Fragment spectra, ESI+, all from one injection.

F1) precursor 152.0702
TOP (>50%):
107.0489 [C7H7O+ (CH3NO lost)]
HIGH (20-50%):
91.0540 [C7H7+ (CH3NO2 lost)] 110.0597 [C6H8NO+ (C2H2O lost)] 152.0698 [precursor]
MID (5-20%):
84.0554 117.0695 125.0705
LOW (<5%):
79.0541 [C6H7+ (C2H3NO2 lost)] 108.0521
Annotation: C8H10NO2+; most likely C8H9NO2 as [M+H]+. No structure assigned. Retention time: 34 s.

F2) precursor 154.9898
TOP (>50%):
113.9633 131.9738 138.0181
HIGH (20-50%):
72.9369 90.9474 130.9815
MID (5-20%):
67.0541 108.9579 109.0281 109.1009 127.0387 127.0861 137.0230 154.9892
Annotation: Reads as iron adduct ion (FeC4H7N2O+). Retention time: 36 s.

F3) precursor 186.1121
TOP (>50%):
57.0700 [C4H9+] 85.0282 [C4H5O2+] 102.0547 [C4H8NO2+ (C5H8O lost)] 102.0911 [C5H12NO+ (C4H4O2 lost)]
MID (5-20%):
81.0697 [C6H9+] 85.0646 [C5H9O+] 93.0696 [C7H9+ (C2H7NO3 lost)] 95.0489 [C6H7O+ (C3H9NO2 lost)] 103.0943 121.1008 123.0439 [C7H7O2+ (C2H9NO lost)] 123.0800 [C8H11O+ (CH5NO2 lost)] 140.0700 [C7H10NO2+ (C2H6O lost)] 168.0631
Annotation: C9H16NO3+; most likely C9H15NO3 as [M+H]+. No structure assigned. Retention time: 37 s.
Ranked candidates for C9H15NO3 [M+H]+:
CC(=O)CC(=O)NC(=O)CC(C)C (in silico) 7%
2-methyl-N-(3-oxobutanoyl)butanamide, CCC(C)C(=O)NC(=O)CC(C)=O 6%
N-(3-oxobutanoyl)pentanamide, CCCCC(=O)NC(=O)CC(C)=O 4%
not listed 83%

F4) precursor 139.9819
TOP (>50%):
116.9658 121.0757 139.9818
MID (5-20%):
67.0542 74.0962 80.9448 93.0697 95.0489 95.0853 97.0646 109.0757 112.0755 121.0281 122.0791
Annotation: No formula scored well. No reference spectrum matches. Retention time: 37 s.

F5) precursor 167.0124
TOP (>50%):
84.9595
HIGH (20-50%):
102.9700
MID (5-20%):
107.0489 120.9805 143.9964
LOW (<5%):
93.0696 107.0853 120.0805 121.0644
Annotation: Reads as calcium adduct ion (CaC5H7N2O2+). Retention time: 40 s.

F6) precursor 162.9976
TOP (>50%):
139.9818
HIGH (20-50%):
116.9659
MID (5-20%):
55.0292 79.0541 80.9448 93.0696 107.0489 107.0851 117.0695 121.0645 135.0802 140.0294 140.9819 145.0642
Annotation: Reads as inorganic or metal-containing ion. A better scan would help confirm this. Retention time: 40 s.

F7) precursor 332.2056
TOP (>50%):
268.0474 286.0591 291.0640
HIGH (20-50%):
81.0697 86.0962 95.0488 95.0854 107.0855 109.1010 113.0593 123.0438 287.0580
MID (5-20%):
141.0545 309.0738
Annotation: Tentative composition C16H30NO6+. A better scan would help confirm this. Retention time: 42 s.

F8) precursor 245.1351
TOP (>50%):
165.0878 [C6H9N6+ (C2H8O3 lost)] 195.0984 [C7H11N6O+ (CH6O2 lost)]
HIGH (20-50%):
151.0722 163.0722 [C6H7N6+ (C2H10O3 lost)] 181.0827 [C6H9N6O+ (C2H8O2 lost)]
MID (5-20%):
213.1088 [C7H13N6O2+ (CH4O lost)] 227.1243 [C8H15N6O2+ (H2O lost)]
Annotation: Tentative composition C8H17N6O3+. Retention time: 43 s.
Ranked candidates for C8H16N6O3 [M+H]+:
COCNc1nc(NCO)nc(NCOC)n1 30%
COCN(COC)c1nc(N)nc(NCO)n1 18%
not listed 52%

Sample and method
Organism: Alternaria
Mass spectrometer: Q Exactive
Study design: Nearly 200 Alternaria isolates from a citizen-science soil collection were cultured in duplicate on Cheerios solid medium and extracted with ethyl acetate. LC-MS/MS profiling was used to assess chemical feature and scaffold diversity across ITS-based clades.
Material: fungal culture extract
Extract: ethyl acetate
Method: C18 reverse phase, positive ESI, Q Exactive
Time: 3 weeks
Dataset: Chemical and Genetic Fungal Diversity
